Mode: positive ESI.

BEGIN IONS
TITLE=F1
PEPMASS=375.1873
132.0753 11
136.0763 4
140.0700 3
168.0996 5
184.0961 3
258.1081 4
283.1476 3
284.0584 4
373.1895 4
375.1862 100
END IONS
Formula candidates: C15H27N4O7+, score 0.22. Observed at 0.6 min.

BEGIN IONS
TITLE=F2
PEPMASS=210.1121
73.0279 3
73.0656 2
96.0436 100 C5H6NO+ (loss of C6H10O2)
97.0479 5
110.0584 3
116.0476 3
134.0602 4
144.0434 5 C9H6NO+ (loss of C2H10O2)
162.0534 15 C9H8NO2+ (loss of C2H8O)
210.1124 37 precursor
END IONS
Ion formula probably C11H16NO3+. Observed at 1.4 min.
Possible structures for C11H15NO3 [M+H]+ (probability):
  6-(4-oxo-1-pyridinyl)hexanoic acid, O=C(O)CCCCCn1ccc(=O)cc1, p=11%
  6-pyridin-3-yloxyhexanoic acid, O=C(O)CCCCCOc1cccnc1, p=5%
  other, p=84%

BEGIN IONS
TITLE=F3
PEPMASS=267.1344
96.0443 23 C5H6NO+ (loss of C8H13NO3)
123.0908 27 C7H11N2+ (loss of C6H8O4)
147.0902 16 C9H11N2+ (loss of C4H8O4)
150.0922 9 C9H12NO+ (loss of C4H7NO3)
160.0795 11
165.1019 95 C9H13N2O+ (loss of C4H6O3)
166.0866 20 C9H12NO2+ (loss of C4H7NO2)
167.0809 12 C8H11N2O2+ (loss of C5H8O2)
265.1544 100
267.1323 32 precursor
END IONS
Ion formula probably C13H19N2O4+. The call may need more than this one scan. Observed at 0.6 min.

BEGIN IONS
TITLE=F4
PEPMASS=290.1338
87.0432 10 C4H7O2+
128.0808 7 C5H10N3O+ (loss of C6H10O5)
144.0656 8 C6H10NO3+ (loss of C5H10N2O3)
146.0919 51 C5H12N3O2+ (loss of C6H8O4)
176.0927 13 C7H14NO4+ (loss of C4H6N2O2)
182.0900 5
200.1029 11 C8H14N3O3+ (loss of C3H6O3)
272.1228 12 C11H18N3O5+ (loss of H2O)
288.0863 7
290.1342 100 precursor
END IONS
Ion formula probably C11H20N3O6+. Observed at 0.3 min.

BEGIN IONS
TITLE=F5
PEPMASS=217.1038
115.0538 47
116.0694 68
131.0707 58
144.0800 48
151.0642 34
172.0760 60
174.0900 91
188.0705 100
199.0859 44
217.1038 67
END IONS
No confident match or formula. Observed at 0.5 min.

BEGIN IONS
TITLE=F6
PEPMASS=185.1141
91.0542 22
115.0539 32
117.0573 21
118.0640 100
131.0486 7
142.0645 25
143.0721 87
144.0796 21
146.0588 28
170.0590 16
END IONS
No confident match or formula. Observed at 0.8 min.

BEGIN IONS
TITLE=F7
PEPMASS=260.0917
84.0424 14
95.0479 21 C6H7O+ (loss of C8H7NO3)
96.0440 34 C5H6NO+ (loss of C9H8O3)
119.0482 40 C8H7O+ (loss of C6H7NO3)
121.0626 13
123.0430 100 C7H7O2+ (loss of C7H7NO2)
147.0428 31 C9H7O2+ (loss of C5H7NO2)
165.0538 13 C9H9O3+ (loss of C5H5NO)
168.1360 15
214.1438 26
END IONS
Ion C14H14NO4+, likely [M+H]+ of C14H13NO4; structure open. Observed at 0.5 min.

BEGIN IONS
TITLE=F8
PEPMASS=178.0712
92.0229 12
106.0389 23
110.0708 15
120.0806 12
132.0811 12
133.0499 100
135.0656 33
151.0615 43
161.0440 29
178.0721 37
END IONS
Precursor loses NH3 to 161.0440, HNCO to 135.0656, CH3NO to 133.0499. Observed at 0.4 min.

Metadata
Sample origin: Homo sapiens
Mass spectrometer: maXis
Preparation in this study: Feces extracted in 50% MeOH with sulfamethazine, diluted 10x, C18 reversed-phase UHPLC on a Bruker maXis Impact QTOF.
Treatment: no buffer
Extract: 50% methanol
Material: feces
Clinical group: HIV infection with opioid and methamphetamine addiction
Method: C18 RP-UHPLC, Bruker maXis Impact
Dataset: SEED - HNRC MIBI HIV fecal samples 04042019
